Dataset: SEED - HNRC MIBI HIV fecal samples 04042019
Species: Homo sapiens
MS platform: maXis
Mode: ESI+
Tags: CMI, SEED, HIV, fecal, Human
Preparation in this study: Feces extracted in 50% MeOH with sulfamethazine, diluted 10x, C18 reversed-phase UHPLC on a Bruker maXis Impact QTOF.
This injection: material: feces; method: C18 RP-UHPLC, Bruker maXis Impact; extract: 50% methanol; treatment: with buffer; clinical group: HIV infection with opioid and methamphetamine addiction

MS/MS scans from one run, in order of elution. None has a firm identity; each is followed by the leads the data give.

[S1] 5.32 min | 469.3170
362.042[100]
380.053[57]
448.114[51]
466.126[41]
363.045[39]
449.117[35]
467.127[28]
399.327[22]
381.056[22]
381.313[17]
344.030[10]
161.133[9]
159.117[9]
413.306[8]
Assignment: Tentative composition C26H45O7+. Another ion of the same compound would help confirm this. Much of the strong signal is not assigned to this ion.

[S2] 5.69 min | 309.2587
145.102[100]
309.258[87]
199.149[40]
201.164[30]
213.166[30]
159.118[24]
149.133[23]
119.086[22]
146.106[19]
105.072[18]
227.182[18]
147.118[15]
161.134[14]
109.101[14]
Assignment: Tentative composition C23H33+. Confidence 0.71.
Fragment ions: 105.072: C8H9+; 109.101: C8H13+; 119.086: C9H11+; 145.102: C11H13+; 147.118: C11H15+; 149.133: C11H17+; 159.118: C12H15+; 161.134: C12H17+; 199.149: C15H19+; 201.164: C15H21+; 213.166: C16H21+ loss of C7H12; 227.182: C17H23+ loss of C6H10; 309.258: precursor

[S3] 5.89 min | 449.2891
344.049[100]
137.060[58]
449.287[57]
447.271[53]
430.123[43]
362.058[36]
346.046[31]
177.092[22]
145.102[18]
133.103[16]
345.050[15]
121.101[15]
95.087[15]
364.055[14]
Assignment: Low-mass fragments fit 133.103 C10H13+, 95.087 C7H11+. No confident formula. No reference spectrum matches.

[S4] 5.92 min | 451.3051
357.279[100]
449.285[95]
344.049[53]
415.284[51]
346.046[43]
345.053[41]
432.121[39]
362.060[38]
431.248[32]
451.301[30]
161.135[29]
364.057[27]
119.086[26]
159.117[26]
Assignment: Tentative composition C26H43O6+. This scan alone may not settle the call.

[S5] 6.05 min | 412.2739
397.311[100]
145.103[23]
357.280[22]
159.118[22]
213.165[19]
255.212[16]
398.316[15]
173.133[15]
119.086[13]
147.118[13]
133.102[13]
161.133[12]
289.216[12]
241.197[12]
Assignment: Low-mass fragments fit 147.118 C11H15+, 145.103 C11H13+. No confident formula. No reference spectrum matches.

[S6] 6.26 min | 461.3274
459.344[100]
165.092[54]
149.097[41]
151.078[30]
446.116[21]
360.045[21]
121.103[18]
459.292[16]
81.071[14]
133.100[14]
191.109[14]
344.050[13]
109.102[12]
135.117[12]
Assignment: Low-mass fragments fit 121.103 C9H13+, 81.071 C6H9+. No confident formula. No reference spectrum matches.

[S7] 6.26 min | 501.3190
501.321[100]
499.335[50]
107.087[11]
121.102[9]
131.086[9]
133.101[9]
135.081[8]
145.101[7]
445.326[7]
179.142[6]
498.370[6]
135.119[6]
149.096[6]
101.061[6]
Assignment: Tentative composition C28H46NaO6+. Another ion of the same compound would help confirm this. Confidence 0.50.
Fragment ions: 101.061: C5H9O2+; 107.087: C8H11+; 121.102: C9H13+; 131.086: C10H11+; 135.081: C9H11O+; 135.119: C10H15+; 179.142: C10H20NaO+; 501.321: precursor

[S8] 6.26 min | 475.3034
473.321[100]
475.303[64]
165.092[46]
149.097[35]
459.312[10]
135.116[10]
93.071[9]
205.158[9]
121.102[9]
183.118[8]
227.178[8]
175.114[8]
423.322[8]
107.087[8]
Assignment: Low-mass fragments fit 107.087 C8H11+, 93.071 C7H9+. No confident formula. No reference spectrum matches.
